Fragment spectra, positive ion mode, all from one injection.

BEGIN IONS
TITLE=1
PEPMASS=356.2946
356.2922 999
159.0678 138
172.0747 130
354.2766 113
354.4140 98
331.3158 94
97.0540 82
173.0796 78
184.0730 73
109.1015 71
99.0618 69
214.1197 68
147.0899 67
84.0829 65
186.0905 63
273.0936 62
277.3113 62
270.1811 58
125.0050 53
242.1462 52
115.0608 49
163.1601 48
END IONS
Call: Small ions: 109.1015 C8H13+. Candidate ion formulas, none certain: C24H38NO+ (score 0.27, explains 29%). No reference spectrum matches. Observed at 527 s.

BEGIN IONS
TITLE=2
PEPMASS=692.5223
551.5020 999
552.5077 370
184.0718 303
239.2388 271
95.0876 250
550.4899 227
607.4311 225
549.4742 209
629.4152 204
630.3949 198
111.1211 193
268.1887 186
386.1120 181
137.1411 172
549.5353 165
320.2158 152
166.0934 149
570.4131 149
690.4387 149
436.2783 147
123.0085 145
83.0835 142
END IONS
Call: Ion formula probably C37H75NO8P+. Observed at 529 s.
Assigned peaks: 607.4311: C32H64O8P+ | 570.4131: C28H61NO8P+ | 551.5020: C35H67O4+ | 268.1887: C15H26NO3+ | 239.2388: C16H31O+ | 184.0718: C5H15NO4P+

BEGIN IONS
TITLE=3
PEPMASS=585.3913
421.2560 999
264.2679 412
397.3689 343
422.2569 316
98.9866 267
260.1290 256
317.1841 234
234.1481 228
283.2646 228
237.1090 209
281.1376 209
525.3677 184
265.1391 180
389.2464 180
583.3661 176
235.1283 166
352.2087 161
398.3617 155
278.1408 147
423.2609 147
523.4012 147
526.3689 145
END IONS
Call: Losses from the precursor: C2H4O2 to 525.3677. Formula: undetermined. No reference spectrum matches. Observed at 532 s.

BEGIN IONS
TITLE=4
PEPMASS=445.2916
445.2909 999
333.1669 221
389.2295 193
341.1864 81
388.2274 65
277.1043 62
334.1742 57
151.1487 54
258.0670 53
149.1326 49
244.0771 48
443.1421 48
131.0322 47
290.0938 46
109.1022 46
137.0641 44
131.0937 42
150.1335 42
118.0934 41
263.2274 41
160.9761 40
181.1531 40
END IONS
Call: Ion formula probably C25H42NaO5+. Another ion of the same compound would help confirm this. Observed at 538 s.

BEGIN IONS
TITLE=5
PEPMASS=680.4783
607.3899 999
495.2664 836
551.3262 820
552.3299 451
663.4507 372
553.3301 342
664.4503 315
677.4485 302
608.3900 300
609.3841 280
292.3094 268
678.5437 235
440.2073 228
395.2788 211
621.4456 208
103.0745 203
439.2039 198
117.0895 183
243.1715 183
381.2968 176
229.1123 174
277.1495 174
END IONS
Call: Ion formula probably C42H67NO4P+. Observed at 548 s.

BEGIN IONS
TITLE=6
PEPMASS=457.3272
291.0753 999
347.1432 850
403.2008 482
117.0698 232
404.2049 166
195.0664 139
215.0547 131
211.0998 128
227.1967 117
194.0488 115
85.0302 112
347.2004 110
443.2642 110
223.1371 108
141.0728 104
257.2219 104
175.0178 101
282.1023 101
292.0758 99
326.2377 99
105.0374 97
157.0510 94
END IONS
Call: Small ions: 117.0698 C9H9+. Formula: undetermined. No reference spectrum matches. Observed at 548 s.

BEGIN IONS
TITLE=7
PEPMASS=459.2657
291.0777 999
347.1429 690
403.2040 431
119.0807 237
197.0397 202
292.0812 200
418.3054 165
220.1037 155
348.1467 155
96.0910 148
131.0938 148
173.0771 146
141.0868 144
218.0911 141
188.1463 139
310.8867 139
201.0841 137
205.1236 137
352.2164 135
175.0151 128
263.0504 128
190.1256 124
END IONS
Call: Losses from the precursor: C4H8 to 403.2040. Small ions: 119.0807 C4H11N2O2+. Formula: undetermined. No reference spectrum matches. Observed at 549 s.

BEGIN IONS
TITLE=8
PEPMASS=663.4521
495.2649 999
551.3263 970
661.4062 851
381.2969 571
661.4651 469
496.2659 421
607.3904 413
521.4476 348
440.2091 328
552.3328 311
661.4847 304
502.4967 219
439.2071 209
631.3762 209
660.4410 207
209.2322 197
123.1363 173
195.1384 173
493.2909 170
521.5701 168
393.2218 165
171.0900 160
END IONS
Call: [M+H]+ of C42H63O4P; a weak lead is Tris(2,4-di-tert-butylphenyl)phosphate, CC(C)(C)c1ccc(OP(=O)(Oc2ccc(C(C)(C)C)cc2C(C)(C)C)Oc2ccc(C(C)(C)C)cc2C(C)(C)C)c(C(C)(C)C)c1 or something close to it. Observed at 551 s.

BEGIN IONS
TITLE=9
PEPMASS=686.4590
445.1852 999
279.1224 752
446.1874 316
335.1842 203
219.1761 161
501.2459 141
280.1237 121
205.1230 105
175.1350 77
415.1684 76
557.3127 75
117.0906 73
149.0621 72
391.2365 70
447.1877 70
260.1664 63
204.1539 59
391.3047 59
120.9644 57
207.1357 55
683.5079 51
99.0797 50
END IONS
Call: Likely formula C40H60O8 ([M+NH4]+, ion C40H64NO8+). Observed at 557 s.
Assigned peaks: 557.3127: C32H45O8+ | 501.2459: C28H37O8+ | 445.1852: C24H29O8+ | 391.3047: C21H43O6+ | 335.1842: C19H27O5+ | 279.1224: C15H19O5+ | 260.1664: C16H22NO2+ | 219.1761: C15H23O+ | 205.1230: C13H17O2+ | 117.0906: C6H13O2+ | 99.0797: C6H11O+
Candidates for C40H60O8 [M+NH4]+, with the chance of each: CC(COC=O)(COC(=O)CCc1cc(C(C)(C)C)c(O)c(C(C)(C)C)c1)COC(=O)CCc1cc(C(C)(C)C)c(O)c(C(C)(C)C)c1 (0.08) | CC(C)(C)c1cc(CCC(=O)OCC2(COC(=O)CCc3cc(C(C)(C)C)c(O)c(C(C)(C)C)c3)COCOC2)cc(C(C)(C)C)c1O (in silico) (0.04) | none of these (0.88)

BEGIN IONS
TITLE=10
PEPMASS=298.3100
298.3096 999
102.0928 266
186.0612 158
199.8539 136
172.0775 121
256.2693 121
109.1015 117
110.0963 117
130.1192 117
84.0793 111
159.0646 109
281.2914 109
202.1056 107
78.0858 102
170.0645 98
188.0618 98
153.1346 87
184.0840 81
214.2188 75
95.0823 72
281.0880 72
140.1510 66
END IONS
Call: Likely formula C19H39NO ([M+H]+, ion C19H40NO+). Observed at 561 s.

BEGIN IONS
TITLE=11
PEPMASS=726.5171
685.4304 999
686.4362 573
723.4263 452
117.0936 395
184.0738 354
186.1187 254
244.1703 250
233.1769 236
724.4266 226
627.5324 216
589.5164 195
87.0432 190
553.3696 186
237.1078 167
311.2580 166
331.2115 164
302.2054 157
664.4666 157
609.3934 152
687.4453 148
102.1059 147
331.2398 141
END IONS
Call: Small ions: 87.0432 C4H7O2+. Formula: undetermined. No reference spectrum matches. Observed at 564 s.

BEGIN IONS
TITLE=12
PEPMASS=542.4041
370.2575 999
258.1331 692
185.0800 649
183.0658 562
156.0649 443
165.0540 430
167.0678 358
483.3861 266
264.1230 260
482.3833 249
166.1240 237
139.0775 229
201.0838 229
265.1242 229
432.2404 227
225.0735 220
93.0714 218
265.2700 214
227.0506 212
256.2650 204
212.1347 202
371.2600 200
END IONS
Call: Losses from the precursor: C2H4O2 to 482.3833. Small ions: 166.1240 C10H16NO+. Formula: undetermined. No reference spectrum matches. Observed at 566 s.

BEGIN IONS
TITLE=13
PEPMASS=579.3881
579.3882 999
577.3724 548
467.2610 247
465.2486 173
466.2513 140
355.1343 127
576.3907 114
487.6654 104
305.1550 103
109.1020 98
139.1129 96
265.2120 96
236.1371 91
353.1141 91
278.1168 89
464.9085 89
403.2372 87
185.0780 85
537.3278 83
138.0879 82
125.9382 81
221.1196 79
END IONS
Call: Small ions: 139.1129 C9H15O+, 109.1020 C8H13+. Formula: undetermined. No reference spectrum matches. Observed at 570 s.

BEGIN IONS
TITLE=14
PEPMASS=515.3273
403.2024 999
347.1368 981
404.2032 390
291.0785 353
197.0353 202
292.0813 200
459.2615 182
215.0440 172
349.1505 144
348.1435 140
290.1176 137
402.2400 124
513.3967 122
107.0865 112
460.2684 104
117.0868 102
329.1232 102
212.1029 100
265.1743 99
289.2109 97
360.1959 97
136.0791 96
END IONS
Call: Ion formula probably C31H48O4P+. This scan alone may not settle the call. Some main peaks are unassigned, so the spectrum may be mixed. Observed at 573 s.

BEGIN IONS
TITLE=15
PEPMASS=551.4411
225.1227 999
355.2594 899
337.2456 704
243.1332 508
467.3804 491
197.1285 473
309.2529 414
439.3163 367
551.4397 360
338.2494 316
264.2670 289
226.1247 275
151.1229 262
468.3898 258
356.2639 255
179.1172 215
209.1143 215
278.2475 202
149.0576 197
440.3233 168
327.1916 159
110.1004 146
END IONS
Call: Small ions: 151.1229 C9H15N2+. Formula: undetermined. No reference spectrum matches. Observed at 594 s.

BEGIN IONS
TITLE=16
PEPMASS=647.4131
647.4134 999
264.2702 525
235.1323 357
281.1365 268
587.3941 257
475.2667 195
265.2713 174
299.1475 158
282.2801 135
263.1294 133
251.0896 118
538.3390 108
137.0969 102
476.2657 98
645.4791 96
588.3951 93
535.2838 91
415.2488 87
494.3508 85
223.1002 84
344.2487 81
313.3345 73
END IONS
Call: Losses from the precursor: C2H4O2 to 587.3941. Formula: undetermined. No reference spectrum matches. Observed at 598 s.

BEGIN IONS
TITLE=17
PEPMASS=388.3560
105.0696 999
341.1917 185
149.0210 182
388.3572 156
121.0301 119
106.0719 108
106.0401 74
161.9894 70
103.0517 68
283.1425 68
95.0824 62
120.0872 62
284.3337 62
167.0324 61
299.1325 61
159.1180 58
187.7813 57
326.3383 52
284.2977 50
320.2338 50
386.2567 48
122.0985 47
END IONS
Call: Ion formula probably C26H46NO+. Observed at 604 s.
Assigned peaks: 388.3572: precursor | 284.3337: C19H42N+ | 159.1180: C12H15+ | 105.0696: C8H9+

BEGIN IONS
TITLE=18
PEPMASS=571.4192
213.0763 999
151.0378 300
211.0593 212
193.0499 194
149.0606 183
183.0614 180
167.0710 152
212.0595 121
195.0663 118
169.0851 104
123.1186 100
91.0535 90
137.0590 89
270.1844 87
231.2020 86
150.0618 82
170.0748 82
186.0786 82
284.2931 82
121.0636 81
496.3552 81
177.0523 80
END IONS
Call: Likely formula C32H58O8 ([M+H]+, ion C32H59O8+). Another ion of the same compound would help confirm this. Observed at 610 s.
Assigned peaks: 213.0763: C10H13O5+ | 211.0593: C10H11O5+ | 195.0663: C10H11O4+ | 193.0499: C10H9O4+ | 169.0851: C9H13O3+ | 167.0710: C9H11O3+ | 151.0378: C8H7O3+ | 149.0606: C9H9O2+ | 137.0590: C8H9O2+ | 121.0636: C8H9O+ | 91.0535: C7H7+

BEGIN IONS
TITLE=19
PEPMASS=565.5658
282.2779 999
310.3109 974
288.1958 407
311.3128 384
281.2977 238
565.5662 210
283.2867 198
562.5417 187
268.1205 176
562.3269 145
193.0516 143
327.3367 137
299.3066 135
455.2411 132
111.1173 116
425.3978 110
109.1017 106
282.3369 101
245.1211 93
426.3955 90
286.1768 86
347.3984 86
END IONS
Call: [M+H]+ of C36H72N2O2; a weak lead is N-[2-(hexadecanoylamino)ethyl]octadecanamide, CCCCCCCCCCCCCCCCCC(=O)NCCNC(=O)CCCCCCCCCCCCCCC or something close to it. This scan alone may not settle the call. Observed at 614 s.
Assigned peaks: 565.5662: precursor | 327.3367: C20H43N2O+ | 310.3109: C20H40NO+ | 299.3066: C18H39N2O+ | 282.2779: C18H36NO+ | 111.1173: C8H15+ | 109.1017: C8H13+
Candidates for C36H72N2O2 [M+H]+, with the chance of each: N-[2-(hexadecanoylamino)ethyl]octadecanamide, CCCCCCCCCCCCCCCCCC(=O)NCCNC(=O)CCCCCCCCCCCCCCC (0.69) | none of these (0.31)

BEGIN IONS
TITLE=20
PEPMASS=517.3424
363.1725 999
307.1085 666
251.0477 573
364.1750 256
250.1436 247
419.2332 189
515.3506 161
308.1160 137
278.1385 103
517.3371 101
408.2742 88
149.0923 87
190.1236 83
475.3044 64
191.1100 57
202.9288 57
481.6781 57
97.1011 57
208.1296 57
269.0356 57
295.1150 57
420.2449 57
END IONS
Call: Likely formula C31H49O4P ([M+H]+, ion C31H50O4P+). Class: Organic phosphoric acids and derivatives. Observed at 621 s.
Assigned peaks: 419.2332: C24H36O4P+ | 363.1725: C20H28O4P+ | 307.1085: C16H20O4P+ | 97.1011: C7H13+
Candidates for C31H49O4P [M+H]+, with the chance of each: CC(C)OP(=O)(Oc1ccc(C(C)(C)C)cc1C(C)(C)C)Oc1ccc(C(C)(C)C)cc1C(C)(C)C (in silico) (0.14) | CCCOP(=O)(Oc1ccc(C(C)(C)C)cc1C(C)(C)C)Oc1ccc(C(C)(C)C)cc1C(C)(C)C (in silico) (0.06) | none of these (0.80)

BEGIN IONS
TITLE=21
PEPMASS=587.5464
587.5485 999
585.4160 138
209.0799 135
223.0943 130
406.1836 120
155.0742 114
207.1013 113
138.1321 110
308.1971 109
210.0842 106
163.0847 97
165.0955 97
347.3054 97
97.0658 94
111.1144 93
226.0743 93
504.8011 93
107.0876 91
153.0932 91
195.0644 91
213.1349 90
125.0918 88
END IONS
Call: Ion formula probably C36H72N2NaO2+. Another ion of the same compound would help confirm this. Observed at 623 s.

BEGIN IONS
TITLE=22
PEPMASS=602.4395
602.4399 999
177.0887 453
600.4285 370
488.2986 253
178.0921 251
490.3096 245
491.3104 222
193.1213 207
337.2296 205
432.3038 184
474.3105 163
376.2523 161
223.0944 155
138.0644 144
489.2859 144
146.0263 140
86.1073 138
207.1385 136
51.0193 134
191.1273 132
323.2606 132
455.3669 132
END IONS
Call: Ion formula probably C34H61NNaO6+. This scan alone may not settle the call. Observed at 629 s.

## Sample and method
Source given for the study: Homo sapiens
Instrument: maXis
Preparation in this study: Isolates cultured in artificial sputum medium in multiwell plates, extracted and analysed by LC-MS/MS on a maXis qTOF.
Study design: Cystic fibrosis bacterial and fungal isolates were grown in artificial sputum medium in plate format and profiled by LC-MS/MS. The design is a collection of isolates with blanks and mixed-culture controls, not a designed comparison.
Material: culture
Medium: artificial sputum medium
Dataset: CF Strains ASM Media
